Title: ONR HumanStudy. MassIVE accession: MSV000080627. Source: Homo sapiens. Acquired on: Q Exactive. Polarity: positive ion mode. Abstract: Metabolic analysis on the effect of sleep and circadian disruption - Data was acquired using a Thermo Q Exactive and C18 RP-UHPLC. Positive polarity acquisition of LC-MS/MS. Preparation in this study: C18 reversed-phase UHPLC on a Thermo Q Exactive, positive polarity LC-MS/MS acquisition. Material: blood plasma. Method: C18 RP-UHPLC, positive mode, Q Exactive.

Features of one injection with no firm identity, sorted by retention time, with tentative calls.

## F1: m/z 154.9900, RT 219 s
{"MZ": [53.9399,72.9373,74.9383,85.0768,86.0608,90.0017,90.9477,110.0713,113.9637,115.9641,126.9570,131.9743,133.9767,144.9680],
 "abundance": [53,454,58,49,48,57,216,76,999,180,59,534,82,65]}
Reads as inorganic or metal-containing ion. This scan alone may not settle the call. (p = 0.76)

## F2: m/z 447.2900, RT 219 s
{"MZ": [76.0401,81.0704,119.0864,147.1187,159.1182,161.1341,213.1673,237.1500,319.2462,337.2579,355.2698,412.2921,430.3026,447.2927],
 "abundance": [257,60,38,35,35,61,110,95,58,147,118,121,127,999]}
Best ion formula, uncertain: C21H44NaO8+. This ion alone may not settle the call.

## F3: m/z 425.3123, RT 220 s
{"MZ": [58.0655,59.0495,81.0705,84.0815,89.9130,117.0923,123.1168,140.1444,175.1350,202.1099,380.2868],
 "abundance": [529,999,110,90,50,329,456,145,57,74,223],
 "ion": ["","C3H7O+","C6H9+","","","","C9H15+","","","",""]}
Likely PPG (7), CC(O)COC(C)COC(C)COC(C)COC(C)COC(C)COC(C)CO (C21H44O8, [M+H]+). (p = 0.80).
Ranked candidates for C21H44O8 [M+H]+: 0.80 PPG (7), CC(O)COC(C)COC(C)COC(C)COC(C)COC(C)COC(C)CO; 0.20 something else

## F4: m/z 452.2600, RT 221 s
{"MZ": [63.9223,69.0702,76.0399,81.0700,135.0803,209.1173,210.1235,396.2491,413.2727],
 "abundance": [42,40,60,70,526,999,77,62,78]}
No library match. Formula: undetermined. Fragments with one fitting formula: 81.0700 C6H9+, 76.0399 C2H6NO2+.

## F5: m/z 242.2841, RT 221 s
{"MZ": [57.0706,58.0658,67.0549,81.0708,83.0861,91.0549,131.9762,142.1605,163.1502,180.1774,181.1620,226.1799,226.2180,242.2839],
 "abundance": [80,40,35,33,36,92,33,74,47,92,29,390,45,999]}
Ion formula C16H36N+; adduct and structure open. This scan alone may not settle the call.

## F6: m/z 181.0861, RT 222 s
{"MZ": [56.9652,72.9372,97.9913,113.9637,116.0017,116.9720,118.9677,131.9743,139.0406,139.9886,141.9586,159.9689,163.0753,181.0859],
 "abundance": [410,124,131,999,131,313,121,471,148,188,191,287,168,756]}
Ion formula C10H13O3+; adduct and structure open. This scan alone may not settle the call. Some main peaks are unassigned, so the spectrum may be mixed.

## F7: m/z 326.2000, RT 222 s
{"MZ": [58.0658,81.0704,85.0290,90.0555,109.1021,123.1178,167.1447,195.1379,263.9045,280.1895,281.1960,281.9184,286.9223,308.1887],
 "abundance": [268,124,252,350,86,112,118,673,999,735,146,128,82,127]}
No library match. Formula: undetermined. Mass differences fit H2O to 308.1887. Fragments with one fitting formula: 109.1021 C8H13+, 90.0555 C3H8NO2+, 85.0290 C4H5O2+, 81.0704 C6H9+, 58.0658 C3H8N+.

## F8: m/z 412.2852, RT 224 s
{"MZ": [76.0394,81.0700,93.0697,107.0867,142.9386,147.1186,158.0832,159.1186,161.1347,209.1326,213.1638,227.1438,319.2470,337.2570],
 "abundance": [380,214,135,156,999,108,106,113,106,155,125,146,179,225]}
Best ion formula, uncertain: C26H38NO3+. Some main peaks are unassigned, so the spectrum may be mixed.

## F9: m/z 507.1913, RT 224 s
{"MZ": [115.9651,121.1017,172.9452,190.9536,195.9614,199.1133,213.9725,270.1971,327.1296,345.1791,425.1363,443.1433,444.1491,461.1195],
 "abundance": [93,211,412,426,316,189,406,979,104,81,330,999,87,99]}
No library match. Formula: undetermined. Mass differences fit C6H12O6 to 327.1296. Fragments with one fitting formula: 121.1017 C9H13+.

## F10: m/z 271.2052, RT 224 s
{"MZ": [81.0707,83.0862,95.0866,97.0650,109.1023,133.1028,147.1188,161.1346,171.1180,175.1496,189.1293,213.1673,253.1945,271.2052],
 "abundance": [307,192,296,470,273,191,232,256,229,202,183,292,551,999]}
Ion formula C19H27O+; adduct and structure open. This scan alone may not settle the call.

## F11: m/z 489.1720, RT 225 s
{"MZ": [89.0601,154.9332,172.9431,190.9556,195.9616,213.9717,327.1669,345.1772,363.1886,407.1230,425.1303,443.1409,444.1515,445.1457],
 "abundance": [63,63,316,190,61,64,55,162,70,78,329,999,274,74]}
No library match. Formula: undetermined. Mass differences fit CH3NO to 444.1515. Fragments with one fitting formula: 89.0601 C4H9O2+.

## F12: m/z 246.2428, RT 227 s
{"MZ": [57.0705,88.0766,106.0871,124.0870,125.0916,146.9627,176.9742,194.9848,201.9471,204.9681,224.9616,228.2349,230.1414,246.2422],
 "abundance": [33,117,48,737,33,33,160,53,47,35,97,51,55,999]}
Best ion formula, uncertain: C14H32NO2+.

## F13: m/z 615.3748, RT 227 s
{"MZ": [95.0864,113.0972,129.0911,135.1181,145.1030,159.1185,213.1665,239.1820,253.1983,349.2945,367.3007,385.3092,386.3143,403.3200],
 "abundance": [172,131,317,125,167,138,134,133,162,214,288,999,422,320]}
Ion formula C32H55O11+; adduct and structure open. This ion alone may not settle the call.

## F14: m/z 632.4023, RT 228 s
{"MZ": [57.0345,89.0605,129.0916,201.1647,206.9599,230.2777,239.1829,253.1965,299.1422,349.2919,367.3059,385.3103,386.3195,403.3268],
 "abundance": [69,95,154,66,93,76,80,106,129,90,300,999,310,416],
 "ion": ["","C4H9O2+","C7H13O2+","C15H21+","","","","C19H25+","C22H19O+","","","","C26H42O2+•",""]}
Best ion formula, uncertain: C32H58NO11+. (p = 0.60)

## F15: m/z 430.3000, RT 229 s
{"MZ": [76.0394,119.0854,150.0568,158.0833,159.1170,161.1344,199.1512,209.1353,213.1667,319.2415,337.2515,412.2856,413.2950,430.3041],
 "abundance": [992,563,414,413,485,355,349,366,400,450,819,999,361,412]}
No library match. Formula: undetermined. Fragments with one fitting formula: 159.1170 C12H15+, 119.0854 C9H11+, 76.0394 C2H6NO2+.
